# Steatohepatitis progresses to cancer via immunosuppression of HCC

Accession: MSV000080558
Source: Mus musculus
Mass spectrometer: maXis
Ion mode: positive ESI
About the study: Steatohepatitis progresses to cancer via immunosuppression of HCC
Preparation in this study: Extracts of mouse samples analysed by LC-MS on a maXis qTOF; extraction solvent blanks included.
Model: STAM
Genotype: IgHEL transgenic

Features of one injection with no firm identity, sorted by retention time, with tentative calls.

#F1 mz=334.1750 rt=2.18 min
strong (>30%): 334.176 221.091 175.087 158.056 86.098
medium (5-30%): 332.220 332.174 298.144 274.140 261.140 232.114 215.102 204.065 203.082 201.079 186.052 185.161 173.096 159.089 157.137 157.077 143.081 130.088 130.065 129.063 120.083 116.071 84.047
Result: Tentative composition C17H24N3O4+. Class: Carboxylic acids and derivatives.
Fragment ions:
116.071 C5H10NO2+
130.065 C9H8N+
143.081 C6H11N2O2+
158.056 C5H8N3O3+
173.096 C12H13O+
175.087 C10H11N2O+
203.082 C11H11N2O2+
204.065 C11H10NO3+
215.102 C9H15N2O4+
221.091 C11H13N2O3+
334.176 precursor

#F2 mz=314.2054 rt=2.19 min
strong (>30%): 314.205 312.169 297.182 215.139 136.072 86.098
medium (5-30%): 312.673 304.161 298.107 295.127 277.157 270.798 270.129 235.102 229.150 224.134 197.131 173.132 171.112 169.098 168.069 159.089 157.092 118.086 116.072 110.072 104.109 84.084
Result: Ion formula C15H28N3O4+; adduct and structure open. This scan alone may not settle the call.

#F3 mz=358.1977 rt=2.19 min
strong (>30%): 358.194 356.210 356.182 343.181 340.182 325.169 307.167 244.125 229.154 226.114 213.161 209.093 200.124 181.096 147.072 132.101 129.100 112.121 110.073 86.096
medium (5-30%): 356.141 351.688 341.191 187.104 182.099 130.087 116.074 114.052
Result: Ion formula C16H28N3O6+; adduct and structure open. This scan alone may not settle the call.

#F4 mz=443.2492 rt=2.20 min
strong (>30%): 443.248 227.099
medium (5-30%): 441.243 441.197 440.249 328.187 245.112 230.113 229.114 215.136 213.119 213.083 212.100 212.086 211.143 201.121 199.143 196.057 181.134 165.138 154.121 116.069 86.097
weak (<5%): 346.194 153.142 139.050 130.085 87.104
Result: Ion C20H35N4O7+, likely [M+H]+ of C20H34N4O7; structure open.
Fragment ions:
86.097 C5H12N+
130.085 C6H12NO2+
139.050 C6H7N2O2+
165.138 C10H17N2+
181.134 C10H17N2O+
199.143 C10H19N2O2+
201.121 C9H17N2O3+
211.143 C11H19N2O2+
212.086 C5H14N3O6+
213.083 C4H13N4O6+
213.119 C5H17N4O5+
229.114 C5H17N4O6+
230.113 C9H16N3O4+
245.112 C10H17N2O5+
328.187 C15H26N3O5+
346.194 C15H28N3O6+ (loss of C5H7NO)
443.248 precursor

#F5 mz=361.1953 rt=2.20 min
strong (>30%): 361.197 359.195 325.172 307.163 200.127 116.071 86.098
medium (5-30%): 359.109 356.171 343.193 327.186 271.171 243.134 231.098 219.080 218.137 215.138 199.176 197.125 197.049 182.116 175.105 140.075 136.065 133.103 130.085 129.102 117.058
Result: Tentative composition C16H29N2O7+. This scan alone may not settle the call.
Fragment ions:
116.071 C5H10NO2+
129.102 C6H13N2O+
130.085 C6H12NO2+
182.116 C10H16NO2+
200.127 C10H18NO3+
215.138 C10H19N2O3+
218.137 C10H20NO4+
231.098 C9H15N2O5+
243.134 C11H19N2O4+
307.163 C16H23N2O4+ (loss of 3 H2O)
325.172 C16H25N2O5+ (loss of 2 H2O)
361.197 precursor

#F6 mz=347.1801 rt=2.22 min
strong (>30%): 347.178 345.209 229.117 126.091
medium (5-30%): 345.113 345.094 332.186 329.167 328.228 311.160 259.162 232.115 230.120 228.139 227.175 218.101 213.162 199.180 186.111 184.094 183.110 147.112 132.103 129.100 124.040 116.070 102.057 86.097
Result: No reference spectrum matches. No formula scored well. Neutral losses: 2 H2O to 311.160. Fragments with one fitting formula: 116.070 C5H10NO2+, 86.097 C5H12N+.

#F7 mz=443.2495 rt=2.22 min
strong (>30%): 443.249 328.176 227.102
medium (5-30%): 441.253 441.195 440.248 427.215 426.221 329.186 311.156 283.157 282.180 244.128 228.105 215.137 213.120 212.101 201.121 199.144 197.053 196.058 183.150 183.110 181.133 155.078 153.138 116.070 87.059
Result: Ion C20H35N4O7+, likely [M+H]+ of C20H34N4O7; structure open. This scan alone may not settle the call.
Fragment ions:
116.070 C5H10NO2+
153.138 C9H17N2+
181.133 C10H17N2O+
183.150 C10H19N2O+
199.144 C10H19N2O2+
201.121 C9H17N2O3+
212.101 C9H14N3O3+
213.120 C5H17N4O5+
215.137 C10H19N2O3+
227.102 C10H15N2O4+
244.128 C10H18N3O4+
282.180 C14H24N3O3+
311.156 C10H23N4O7+
328.176 C16H26NO6+
329.186 C19H25N2O3+
426.221 C20H32N3O7+ (loss of NH3)
427.215 C19H31N4O7+ (loss of CH4)
443.249 precursor

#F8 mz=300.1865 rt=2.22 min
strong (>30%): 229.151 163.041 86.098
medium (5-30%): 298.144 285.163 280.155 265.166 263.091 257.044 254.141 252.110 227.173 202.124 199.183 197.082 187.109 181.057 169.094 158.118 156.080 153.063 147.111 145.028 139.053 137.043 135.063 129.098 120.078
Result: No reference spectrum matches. No formula scored well. Fragments with one fitting formula: 147.111 C6H15N2O2+.

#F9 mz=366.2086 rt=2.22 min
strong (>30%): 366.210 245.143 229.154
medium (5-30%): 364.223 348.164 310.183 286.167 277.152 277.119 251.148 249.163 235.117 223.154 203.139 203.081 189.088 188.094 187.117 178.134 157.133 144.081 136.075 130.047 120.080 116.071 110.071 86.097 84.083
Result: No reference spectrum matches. No formula scored well. Fragments with one fitting formula: 144.081 C10H10N+, 120.080 C8H10N+, 116.071 C5H10NO2+, 86.097 C5H12N+.

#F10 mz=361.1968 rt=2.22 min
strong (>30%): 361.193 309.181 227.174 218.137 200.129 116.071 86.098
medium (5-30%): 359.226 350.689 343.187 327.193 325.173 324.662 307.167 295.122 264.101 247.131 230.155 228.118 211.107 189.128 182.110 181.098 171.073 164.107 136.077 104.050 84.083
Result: Tentative composition C16H29N2O7+. This scan alone may not settle the call.
Fragment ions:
104.050 C7H6N+
116.071 C5H10NO2+
164.107 C10H14NO+
181.098 C9H13N2O2+
189.128 C13H17O+
200.129 C10H18NO3+
211.107 C10H15N2O3+
218.137 C10H20NO4+
227.174 C12H23N2O2+
230.155 C15H20NO+
247.131 C15H19O3+
325.173 C16H25N2O5+ (loss of 2 H2O)
343.187 C16H27N2O6+ (loss of H2O)
361.193 precursor

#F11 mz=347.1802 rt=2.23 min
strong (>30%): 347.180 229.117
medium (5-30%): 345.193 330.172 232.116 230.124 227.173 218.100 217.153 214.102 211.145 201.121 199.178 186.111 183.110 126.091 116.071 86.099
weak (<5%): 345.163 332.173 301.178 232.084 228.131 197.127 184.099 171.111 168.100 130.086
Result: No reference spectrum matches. Tentative formulas, best first: C15H27N2O7+ (score 0.69, explains 70%). Top candidate: [M+H]+ of C15H26N2O7. If C15H27N2O7+: assigned ions: 232.116 C10H18NO5+, 229.117 C10H17N2O4+, 227.173 C12H23N2O2+, 218.100 C9H16NO5+, 217.153 C10H21N2O3+, 211.145 C11H19N2O2+, 201.121 C9H17N2O3+, 197.127 C10H17N2O2+, 186.111 C9H16NO3+, 171.111 C8H15N2O2+, 130.086 C6H12NO2+, 126.091 C7H12NO+, 116.071 C5H10NO2+. Neutral losses: C6H10O4 to 201.121.

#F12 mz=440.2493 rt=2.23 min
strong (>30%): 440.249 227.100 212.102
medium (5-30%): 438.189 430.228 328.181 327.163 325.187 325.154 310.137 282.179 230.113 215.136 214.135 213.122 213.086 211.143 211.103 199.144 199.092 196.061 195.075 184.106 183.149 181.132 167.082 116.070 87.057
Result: Tentative composition C20H34N5O6+.
Fragment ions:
116.070 C5H10NO2+
167.082 C8H11N2O2+
183.149 C10H19N2O+
184.106 C8H14N3O2+
195.075 C9H11N2O3+
199.092 C5H15N2O6+
199.144 C10H19N2O2+
211.103 C5H15N4O5+
211.143 C11H19N2O2+
212.102 C9H14N3O3+
213.086 C9H13N2O4+
213.122 C10H17N2O3+
230.113 C9H16N3O4+
282.179 C14H24N3O3+
310.137 C14H20N3O5+
325.154 C19H21N2O3+
325.187 C15H25N4O4+
327.163 C14H23N4O5+
440.249 precursor

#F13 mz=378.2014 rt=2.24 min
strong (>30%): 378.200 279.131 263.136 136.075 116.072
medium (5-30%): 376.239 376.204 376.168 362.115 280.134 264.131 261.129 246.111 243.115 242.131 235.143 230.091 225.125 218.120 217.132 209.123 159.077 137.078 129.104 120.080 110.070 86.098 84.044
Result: Tentative composition C19H28N3O5+. This scan alone may not settle the call.
Fragment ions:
84.044 C4H6NO+
110.070 C5H8N3+
120.080 C8H10N+
136.075 C8H10NO+
159.077 C6H11N2O3+
217.132 C13H17N2O+
230.091 C12H12N3O2+
235.143 C13H19N2O2+
246.111 C14H16NO3+
263.136 C14H19N2O3+
279.131 C14H19N2O4+ (loss of C5H9NO)
378.200 precursor
Candidates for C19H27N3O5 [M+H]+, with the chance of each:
Val-Tyr-Pro, CC(C)C(N)C(=O)NC(Cc1ccc(O)cc1)C(=O)N1CCCC1C(=O)O, p=24%
Tyr-Val-Pro, CC(C)C(NC(=O)C(N)Cc1ccc(O)cc1)C(=O)N1CCCC1C(=O)O, p=3%
something else, p=73%

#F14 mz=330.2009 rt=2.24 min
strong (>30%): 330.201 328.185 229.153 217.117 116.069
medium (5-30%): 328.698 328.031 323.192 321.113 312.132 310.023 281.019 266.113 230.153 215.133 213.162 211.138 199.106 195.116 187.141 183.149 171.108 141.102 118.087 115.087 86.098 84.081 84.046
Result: Tentative composition C15H28N3O5+.

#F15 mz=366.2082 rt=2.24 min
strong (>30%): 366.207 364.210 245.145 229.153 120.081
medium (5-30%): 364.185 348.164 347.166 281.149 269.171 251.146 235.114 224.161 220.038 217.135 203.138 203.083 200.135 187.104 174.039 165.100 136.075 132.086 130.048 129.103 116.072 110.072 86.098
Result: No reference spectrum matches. No formula scored well. Fragments with one fitting formula: 129.103 C6H13N2O+, 120.081 C8H10N+.

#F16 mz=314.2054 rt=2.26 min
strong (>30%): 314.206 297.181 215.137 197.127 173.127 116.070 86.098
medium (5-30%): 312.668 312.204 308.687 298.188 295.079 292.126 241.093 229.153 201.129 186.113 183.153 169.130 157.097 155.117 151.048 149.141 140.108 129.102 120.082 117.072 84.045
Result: Tentative composition C15H28N3O4+.
Fragment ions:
84.045 C4H6NO+
116.070 C5H10NO2+
129.102 C6H13N2O+
155.117 C8H15N2O+
157.097 C7H13N2O2+
173.127 C8H17N2O2+
186.113 C9H16NO3+
197.127 C10H17N2O2+
215.137 C10H19N2O3+ (loss of C5H9NO)
229.153 C11H21N2O3+ (loss of C4H7NO)
297.181 C15H25N2O4+ (loss of NH3)
314.206 precursor
Candidates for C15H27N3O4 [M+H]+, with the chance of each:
Val-Pro-Val, CC(C)C(N)C(=O)N1CCCC1C(=O)NC(C(=O)O)C(C)C, p=14%
something else, p=86%

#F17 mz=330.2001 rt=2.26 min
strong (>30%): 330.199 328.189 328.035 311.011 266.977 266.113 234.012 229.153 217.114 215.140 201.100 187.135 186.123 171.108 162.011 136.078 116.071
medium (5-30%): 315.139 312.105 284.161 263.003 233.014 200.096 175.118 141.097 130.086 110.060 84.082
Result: Tentative composition C15H28N3O5+. This scan alone may not settle the call.

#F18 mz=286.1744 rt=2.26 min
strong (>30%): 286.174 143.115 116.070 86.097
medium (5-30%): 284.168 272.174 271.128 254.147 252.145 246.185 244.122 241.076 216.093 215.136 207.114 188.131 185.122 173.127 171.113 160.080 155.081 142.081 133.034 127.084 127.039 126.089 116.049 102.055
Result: Ion C13H24N3O4+, likely [M+H]+ of C13H23N3O4; structure open. Class: Carboxylic acids and derivatives.
Fragment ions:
86.097 C5H12N+
102.055 C4H8NO2+
116.049 C8H6N+
116.070 C5H10NO2+
127.039 C6H7O3+
155.081 C7H11N2O2+
171.113 C8H15N2O2+
173.127 C8H17N2O2+
254.147 C12H20N3O3+ (loss of CH4O)
286.174 precursor
Candidates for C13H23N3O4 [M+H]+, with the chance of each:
CC(C)CC(N)C(=O)NCC(=O)N1CCCC1C(=O)O, p=15%
Ile-Gly-Pro, CCC(C)C(N)C(=O)NCC(=O)N1CCCC1C(=O)O, p=15%
Gly-Leu-Pro, CC(C)CC(NC(=O)CN)C(=O)N1CCCC1C(=O)O, p=7%
Gly-Ile-Pro, CCC(C)C(NC(=O)CN)C(=O)N1CCCC1C(=O)O, p=6%
Val-Ala-Pro, CC(NC(=O)C(N)C(C)C)C(=O)N1CCCC1C(=O)O, p=6%
something else, p=51%

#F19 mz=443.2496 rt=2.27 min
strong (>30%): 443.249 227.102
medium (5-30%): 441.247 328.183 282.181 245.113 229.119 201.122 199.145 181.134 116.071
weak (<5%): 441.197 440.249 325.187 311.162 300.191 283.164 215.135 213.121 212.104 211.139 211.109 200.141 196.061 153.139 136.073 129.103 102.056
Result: Ion C20H35N4O7+, likely [M+H]+ of C20H34N4O7; structure open.
Fragment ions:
116.071 C5H10NO2+
153.139 C9H17N2+
181.134 C10H17N2O+
199.145 C10H19N2O2+
200.141 C14H18N+
201.122 C9H17N2O3+
211.139 C6H19N4O4+
213.121 C10H17N2O3+
227.102 C10H15N2O4+
229.119 C10H17N2O4+
245.113 C10H17N2O5+
283.164 C14H23N2O4+
300.191 C14H26N3O4+
325.187 C15H25N4O4+
328.183 C15H26N3O5+
